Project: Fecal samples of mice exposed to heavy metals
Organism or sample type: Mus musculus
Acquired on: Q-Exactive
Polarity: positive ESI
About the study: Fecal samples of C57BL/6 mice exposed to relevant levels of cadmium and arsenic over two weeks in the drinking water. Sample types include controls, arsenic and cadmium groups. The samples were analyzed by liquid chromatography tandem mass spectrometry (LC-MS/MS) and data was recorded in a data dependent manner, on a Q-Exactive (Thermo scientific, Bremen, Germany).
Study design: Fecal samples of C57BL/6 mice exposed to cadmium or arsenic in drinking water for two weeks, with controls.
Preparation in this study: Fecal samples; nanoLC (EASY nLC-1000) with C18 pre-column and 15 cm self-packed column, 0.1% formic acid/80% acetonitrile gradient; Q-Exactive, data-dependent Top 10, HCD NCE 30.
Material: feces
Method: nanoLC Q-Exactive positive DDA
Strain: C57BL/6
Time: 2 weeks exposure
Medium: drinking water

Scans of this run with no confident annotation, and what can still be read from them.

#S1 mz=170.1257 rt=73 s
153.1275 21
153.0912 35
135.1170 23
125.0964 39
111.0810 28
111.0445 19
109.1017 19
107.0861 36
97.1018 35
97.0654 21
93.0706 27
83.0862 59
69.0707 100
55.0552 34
Ion formula probably C10H17O2+. What was isolated is the M+1 isotope of that ion. Estimated probability 0.61.

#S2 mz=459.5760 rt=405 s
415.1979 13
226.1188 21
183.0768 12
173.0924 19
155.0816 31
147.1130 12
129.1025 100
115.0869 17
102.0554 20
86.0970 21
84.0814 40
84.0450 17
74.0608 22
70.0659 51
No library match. No formula scored well. Small ions: 173.0924 C7H13N2O3+, 147.1130 C6H15N2O2+, 115.0869 C5H11N2O+, 102.0554 C4H8NO2+, 86.0970 C5H12N+, 84.0814 C5H10N+, 84.0450 C4H6NO+, 74.0608 C3H8NO+, 70.0659 C4H8N+.

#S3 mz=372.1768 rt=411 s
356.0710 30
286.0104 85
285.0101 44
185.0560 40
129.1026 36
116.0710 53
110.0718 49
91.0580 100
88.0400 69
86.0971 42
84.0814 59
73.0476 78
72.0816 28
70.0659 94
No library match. No formula scored well. Small ions: 116.0710 C5H10NO2+, 88.0400 C3H6NO2+, 86.0971 C5H12N+, 84.0814 C5H10N+, 72.0816 C4H10N+, 70.0659 C4H8N+.

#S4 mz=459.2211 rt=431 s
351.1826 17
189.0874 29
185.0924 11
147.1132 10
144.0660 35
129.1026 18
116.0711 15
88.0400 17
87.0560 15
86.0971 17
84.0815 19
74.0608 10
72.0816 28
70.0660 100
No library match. No formula scored well. Small ions: 147.1132 C6H15N2O2+, 144.0660 C6H10NO3+, 116.0711 C5H10NO2+, 88.0400 C3H6NO2+, 87.0560 C3H7N2O+, 86.0971 C5H12N+, 84.0815 C5H10N+, 74.0608 C3H8NO+, 72.0816 C4H10N+, 70.0660 C4H8N+.

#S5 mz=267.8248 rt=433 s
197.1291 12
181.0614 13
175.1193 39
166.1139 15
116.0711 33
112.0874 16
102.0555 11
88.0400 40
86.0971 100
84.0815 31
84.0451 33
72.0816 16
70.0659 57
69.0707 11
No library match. No formula scored well.

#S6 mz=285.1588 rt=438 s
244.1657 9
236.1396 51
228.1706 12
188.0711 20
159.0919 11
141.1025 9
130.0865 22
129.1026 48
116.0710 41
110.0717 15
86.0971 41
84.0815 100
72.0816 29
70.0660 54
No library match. No formula scored well. Small ions: 159.0919 C10H11N2+, 116.0710 C5H10NO2+, 86.0971 C5H12N+, 84.0815 C5H10N+, 72.0816 C4H10N+, 70.0660 C4H8N+.

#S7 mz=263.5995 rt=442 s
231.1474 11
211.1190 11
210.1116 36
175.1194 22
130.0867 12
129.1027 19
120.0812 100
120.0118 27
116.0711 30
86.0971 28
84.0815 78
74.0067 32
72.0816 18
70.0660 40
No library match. No formula scored well.

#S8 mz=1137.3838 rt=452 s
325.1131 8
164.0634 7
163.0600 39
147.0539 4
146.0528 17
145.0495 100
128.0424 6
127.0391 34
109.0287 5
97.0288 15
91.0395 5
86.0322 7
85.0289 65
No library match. No formula scored well. Small ions: 91.0395 C3H7O3+, 85.0289 C4H5O2+.

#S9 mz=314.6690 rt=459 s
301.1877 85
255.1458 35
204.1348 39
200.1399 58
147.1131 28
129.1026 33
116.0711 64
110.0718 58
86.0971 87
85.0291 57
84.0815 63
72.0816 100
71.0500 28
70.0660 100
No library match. No formula scored well. Small ions: 86.0971 C5H12N+, 85.0291 C4H5O2+, 84.0815 C5H10N+, 72.0816 C4H10N+, 71.0500 C4H7O+, 70.0660 C4H8N+.

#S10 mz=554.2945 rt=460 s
422.2042 15 C19H28N5O6+ (loss of C5H12N2O2)
394.2094 14 C18H28N5O5+ (loss of C6H12N2O3)
340.1621 17 C14H22N5O5+
283.1406 36
254.1503 14 C12H20N3O3+
226.1191 18 C10H16N3O3+
213.1236 16 C10H17N2O3+
186.1241 19 C8H16N3O2+
169.0974 56 C8H13N2O2+
141.1025 15 C7H13N2O+
116.0710 21 C5H10NO2+
115.0870 23 C5H11N2O+
110.0718 14 C5H8N3+
70.0659 100 C4H8N+
Likely formula C24H39N7O8 ([M+H]+, ion C24H40N7O8+). Likely class: Polypeptides. Estimated probability 0.89.

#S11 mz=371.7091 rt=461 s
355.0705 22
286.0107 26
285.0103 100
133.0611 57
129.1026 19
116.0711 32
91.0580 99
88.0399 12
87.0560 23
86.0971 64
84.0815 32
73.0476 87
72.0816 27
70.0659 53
Reads as siloxane background ion. Estimated probability 0.95.

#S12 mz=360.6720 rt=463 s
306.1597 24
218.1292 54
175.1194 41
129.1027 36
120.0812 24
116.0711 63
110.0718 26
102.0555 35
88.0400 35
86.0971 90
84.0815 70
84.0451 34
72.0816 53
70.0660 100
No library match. No formula scored well. Small ions: 120.0812 C8H10N+, 116.0711 C5H10NO2+, 102.0555 C4H8NO2+, 88.0400 C3H6NO2+, 86.0971 C5H12N+, 84.0815 C5H10N+, 84.0451 C4H6NO+, 72.0816 C4H10N+, 70.0660 C4H8N+.

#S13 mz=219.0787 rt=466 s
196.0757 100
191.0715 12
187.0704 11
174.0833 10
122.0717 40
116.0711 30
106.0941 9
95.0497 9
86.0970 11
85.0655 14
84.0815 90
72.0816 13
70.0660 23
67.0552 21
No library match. No formula scored well. Small ions: 116.0711 C5H10NO2+, 95.0497 C6H7O+, 86.0970 C5H12N+, 85.0655 C5H9O+, 84.0815 C5H10N+, 72.0816 C4H10N+, 70.0660 C4H8N+, 67.0552 C5H7+.

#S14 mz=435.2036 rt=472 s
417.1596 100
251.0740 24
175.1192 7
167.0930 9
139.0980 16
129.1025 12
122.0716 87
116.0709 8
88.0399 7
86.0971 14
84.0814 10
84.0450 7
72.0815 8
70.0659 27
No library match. No formula scored well. Small ions: 139.0980 C6H11N4+, 122.0716 C6H8N3+, 116.0709 C5H10NO2+, 88.0399 C3H6NO2+, 86.0971 C5H12N+, 84.0814 C5H10N+, 84.0450 C4H6NO+, 72.0815 C4H10N+, 70.0659 C4H8N+.

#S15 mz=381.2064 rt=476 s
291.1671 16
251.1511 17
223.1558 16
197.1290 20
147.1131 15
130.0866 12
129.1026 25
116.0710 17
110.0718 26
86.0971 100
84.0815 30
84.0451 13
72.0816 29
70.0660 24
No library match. No formula scored well. Small ions: 147.1131 C6H15N2O2+, 116.0710 C5H10NO2+, 86.0971 C5H12N+, 84.0815 C5H10N+, 84.0451 C4H6NO+, 72.0816 C4H10N+, 70.0660 C4H8N+.
